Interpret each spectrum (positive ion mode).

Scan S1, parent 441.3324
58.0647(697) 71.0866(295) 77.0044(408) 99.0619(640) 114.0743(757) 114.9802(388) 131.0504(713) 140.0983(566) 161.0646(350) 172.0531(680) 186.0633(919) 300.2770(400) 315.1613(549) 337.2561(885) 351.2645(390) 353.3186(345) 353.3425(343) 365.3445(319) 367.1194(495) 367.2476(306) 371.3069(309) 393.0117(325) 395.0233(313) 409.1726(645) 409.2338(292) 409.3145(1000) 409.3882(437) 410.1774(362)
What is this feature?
Formula: undetermined. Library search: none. Retention 17.3 min.

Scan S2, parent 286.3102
57.0356(121) 57.0690(237)(C4H9+) 67.0549(225)(C5H7+) 69.0689(378)(C5H9+) 81.0696(154)(C6H9+) 83.0854(553)(C6H11+) 84.9590(446) 85.0990(297) 87.1068(489) 97.1004(1000)(C7H13+ (C11H27NO lost)) 111.1154(615)(C8H15+ (C10H25NO lost)) 111.1458(34) 134.1019(230) 251.2081(322) 251.2763(22) 254.1272(143) 269.2822(511)(C18H37O+ (NH3 lost))
Best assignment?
Best ion formula, uncertain: C18H40NO+. Retention 17.5 min.

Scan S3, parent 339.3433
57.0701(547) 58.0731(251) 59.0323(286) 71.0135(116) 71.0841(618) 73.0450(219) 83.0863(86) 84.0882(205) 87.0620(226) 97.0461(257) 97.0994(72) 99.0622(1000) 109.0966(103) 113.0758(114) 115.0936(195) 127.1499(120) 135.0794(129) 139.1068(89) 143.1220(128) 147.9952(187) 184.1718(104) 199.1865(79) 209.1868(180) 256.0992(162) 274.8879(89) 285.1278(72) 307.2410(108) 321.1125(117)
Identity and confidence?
Formula: undetermined. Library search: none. Retention 17.5 min.

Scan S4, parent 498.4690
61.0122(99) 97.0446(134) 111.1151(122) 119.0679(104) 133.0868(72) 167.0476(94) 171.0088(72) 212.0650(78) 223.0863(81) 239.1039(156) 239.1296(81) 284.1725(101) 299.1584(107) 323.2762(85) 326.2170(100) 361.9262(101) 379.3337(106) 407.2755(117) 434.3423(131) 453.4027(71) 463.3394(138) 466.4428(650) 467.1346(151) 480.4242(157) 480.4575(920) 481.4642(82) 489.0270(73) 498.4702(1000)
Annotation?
Mass differences fit H2O to 480.4575, CH4O to 466.4428. Candidate ion formulas, none certain: C34H60NO+ (score 0.70, explains 34%); C31H64NOS+ (score 0.08, explains 38%). If right, neutral C34H59NO, [M+H]+. If C34H60NO+: fragment formulas: 480.4575 C34H58N+, 466.4428 C33H56N+, 111.1151 C8H15+. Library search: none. Retention 17.5 min.

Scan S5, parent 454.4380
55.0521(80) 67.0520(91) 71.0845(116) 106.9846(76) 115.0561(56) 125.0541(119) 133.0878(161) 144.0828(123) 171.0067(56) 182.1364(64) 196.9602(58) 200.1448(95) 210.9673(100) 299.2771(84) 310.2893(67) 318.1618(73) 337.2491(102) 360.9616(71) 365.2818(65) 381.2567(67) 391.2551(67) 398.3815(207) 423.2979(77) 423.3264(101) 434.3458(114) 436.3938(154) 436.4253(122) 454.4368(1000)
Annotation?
Mass differences fit H2O to 436.4253. Formula: undetermined. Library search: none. Retention 17.3 min.

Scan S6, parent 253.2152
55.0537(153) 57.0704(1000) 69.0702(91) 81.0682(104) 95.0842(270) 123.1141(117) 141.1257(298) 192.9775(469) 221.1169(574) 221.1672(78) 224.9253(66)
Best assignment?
Formula: undetermined. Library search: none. Retention 17.4 min.

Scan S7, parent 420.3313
57.0701(321)(C4H9+ (piece *CCCC)) 71.0840(55)(C5H11+) 72.0892(29) 85.1014(106)(C6H13+) 105.0290(32) 122.1063(27) 131.0508(33) 149.0246(36) 150.0255(66) 171.1375(1000)(C10H19O2+ (piece *CCOC(=O)C(CC)CCCC)) 172.1385(24) 286.1625(23) 420.3304(40)(C22H46NO6+ (precursor))
Identity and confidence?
[M+NH4]+ of C22H42O6, probably Triethylene glycol bis(2-ethylhexanoate), CCCCC(CC)C(=O)OCCOCCOCCOC(=O)C(CC)CCCC. Retention 17.4 min.
Structure candidates for C22H42O6 [M+NH4]+, most likely first: Triethylene glycol bis(2-ethylhexanoate), CCCCC(CC)C(=O)OCCOCCOCCOC(=O)C(CC)CCCC: 74% | other: 26%

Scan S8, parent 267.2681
55.0528(138)(C4H7+) 57.0698(169)(C4H9+) 61.8886(56) 67.0561(198)(C5H7+) 69.0690(240)(C5H9+ (C13H26O lost)) 71.0489(87)(C4H7O+ (C14H28 lost)) 71.0844(58)(C5H11+ (C13H24O lost)) 80.9718(58) 81.0674(135) 83.0876(95) 85.1013(56)(C6H13+ (C12H22O lost)) 90.9746(33) 95.0853(1000)(C7H11+ (C11H24O lost)) 95.1249(22) 97.1018(142)(C7H13+ (C11H22O lost)) 98.9851(135) 109.1004(343)(C8H13+ (C10H22O lost)) 123.1171(179)(C9H15+ (C9H20O lost)) 137.1332(38) 174.9842(75) 193.1969(64)(C14H25+ (C4H10O lost)) 211.2069(179)(C14H27O+ (C4H8 lost)) 221.1400(25) 238.0089(41)
Which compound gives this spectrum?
Ion formula C18H35O+; adduct and structure open. Class: Fatty Acyls. Retention 17.4 min.

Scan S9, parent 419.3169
57.0699(49)(C4H9+) 69.0701(21)(C5H9+) 71.0852(43)(C5H11+) 85.1000(47)(C6H13+) 119.0117(13) 127.1479(34)(C9H19+) 133.1005(43)(C10H13+) 139.1442(21) 149.0213(13) 171.1392(17)(C10H19O2+) 195.1398(21)(C12H19O2+) 275.1647(116)(C17H23O3+ (C9H20O lost)) 293.1764(53)(C17H25O4+ (C9H18 lost)) 323.1432(16) 355.1172(11) 355.2135(14) 369.3470(8) 371.0993(21) 387.1751(11) 387.2240(18) 387.2745(10) 387.3645(103) 388.1442(17) 402.3480(10) 402.3780(9) 410.7463(18) 410.8443(32) 419.3158(1000)(C26H43O4+ (precursor))
What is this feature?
Best ion formula, uncertain: C26H43O4+. Retention 17.4 min.
Structure candidates for C26H42O4 [M+H]+, most likely first: Bis(3,5,5-trimethylhexyl) phthalate, CC(CCOC(=O)c1ccccc1C(=O)OCCC(C)CC(C)(C)C)CC(C)(C)C: 15% | other: 85%

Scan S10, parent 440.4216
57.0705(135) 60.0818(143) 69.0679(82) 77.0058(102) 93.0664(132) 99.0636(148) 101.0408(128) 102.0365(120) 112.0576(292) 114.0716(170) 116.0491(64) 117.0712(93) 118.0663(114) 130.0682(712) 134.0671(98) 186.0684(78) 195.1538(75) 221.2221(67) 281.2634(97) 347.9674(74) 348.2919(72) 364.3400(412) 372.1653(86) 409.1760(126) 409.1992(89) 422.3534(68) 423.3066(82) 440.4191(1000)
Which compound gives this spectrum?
Formula: undetermined. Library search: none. Retention 17.3 min.

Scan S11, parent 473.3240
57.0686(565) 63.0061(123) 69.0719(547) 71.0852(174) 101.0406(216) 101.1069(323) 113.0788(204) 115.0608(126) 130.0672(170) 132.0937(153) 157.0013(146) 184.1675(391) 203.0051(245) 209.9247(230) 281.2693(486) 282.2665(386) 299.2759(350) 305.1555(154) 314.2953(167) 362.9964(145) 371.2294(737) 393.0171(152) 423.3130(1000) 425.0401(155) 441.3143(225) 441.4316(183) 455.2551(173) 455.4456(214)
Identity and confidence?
Formula: undetermined. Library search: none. Retention 17.5 min.

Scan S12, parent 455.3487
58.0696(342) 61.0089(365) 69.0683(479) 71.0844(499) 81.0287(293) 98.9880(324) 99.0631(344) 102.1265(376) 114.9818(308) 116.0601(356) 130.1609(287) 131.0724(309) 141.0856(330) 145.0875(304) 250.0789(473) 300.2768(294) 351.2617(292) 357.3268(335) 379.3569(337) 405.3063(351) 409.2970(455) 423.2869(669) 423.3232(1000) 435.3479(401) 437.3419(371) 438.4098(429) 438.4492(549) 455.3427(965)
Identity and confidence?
Mass differences fit CH4O to 423.3232. Formula: undetermined. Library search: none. Retention 17.4 min.

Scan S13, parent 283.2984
55.0521(317) 57.0692(666)(C4H9+) 59.0306(128) 69.0688(552)(C5H9+) 71.0473(166)(C4H7O+) 71.0851(514)(C5H11+) 81.0683(46)(C6H9+) 83.0849(1000)(C6H11+) 87.0800(131)(C5H11O+ (C14H28 lost)) 87.0962(29) 97.0462(80) 97.1012(538)(C7H13+ (C12H26O lost)) 101.0593(74) 101.0789(39) 107.0836(149) 109.1005(411)(C8H13+ (C11H26O lost)) 111.1172(449)(C8H15+ (C11H24O lost)) 125.0971(132) 129.0879(95) 137.9371(76) 138.9833(277) 139.0157(25) 149.1335(30) 153.0015(39) 183.1696(192) 195.0481(128) 196.0484(174) 209.0635(76)
Which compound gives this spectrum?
Ion C19H39O+, likely [M+H]+ of C19H38O; structure open. Retention 17.4 min.

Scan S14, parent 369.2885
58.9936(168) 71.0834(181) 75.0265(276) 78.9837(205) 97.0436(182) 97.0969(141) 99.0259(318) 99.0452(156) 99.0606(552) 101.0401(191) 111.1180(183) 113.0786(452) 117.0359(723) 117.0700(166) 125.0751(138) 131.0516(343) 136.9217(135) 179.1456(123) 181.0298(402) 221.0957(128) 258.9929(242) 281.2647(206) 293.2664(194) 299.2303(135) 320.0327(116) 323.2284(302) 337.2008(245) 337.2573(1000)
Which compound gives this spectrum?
Formula: undetermined. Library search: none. Retention 17.5 min.

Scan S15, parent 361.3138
57.0682(40)(C4H9+) 58.9931(152)(C2H3S+) 61.0118(176)(C2H5S+) 77.0041(563)(C2H5OS+) 91.0213(1000)(C3H7OS+) 92.9977(71) 101.0404(59) 111.1166(128)(C8H15+) 115.0563(248)(C6H11S+) 119.0512(32) 127.0556(219) 129.0728(273)(C7H13S+) 131.0476(110) 142.1221(77) 145.0621(51) 169.1134(204) 171.1204(82)(C10H19S+ (C11H26O2 lost)) 189.1598(75) 241.1994(63) 241.2156(30) 265.1973(62) 283.2424(57)(C18H35S+ (C3H10O2 lost)) 287.1638(68) 307.2281(65) 309.2568(123) 311.2761(394)(C20H39S+ (CH6O2 lost)) 329.1957(63) 343.3014(453)(C21H43OS+ (H2O lost))
Best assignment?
Best ion formula, uncertain: C21H45O2S+. Retention 17.5 min.
Structure candidates for C21H44O2S [M+H]+, most likely first: 3-octadecylsulfanylpropane-1,2-diol, CCCCCCCCCCCCCCCCCCSCC(O)CO: 38% | 1-octadecylsulfinylpropan-2-ol, CCCCCCCCCCCCCCCCCCS(=O)CC(C)O: 7% | other: 55%

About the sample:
MS platform: 6545 Q-TOF LC/MS
Run type: blank
Dataset: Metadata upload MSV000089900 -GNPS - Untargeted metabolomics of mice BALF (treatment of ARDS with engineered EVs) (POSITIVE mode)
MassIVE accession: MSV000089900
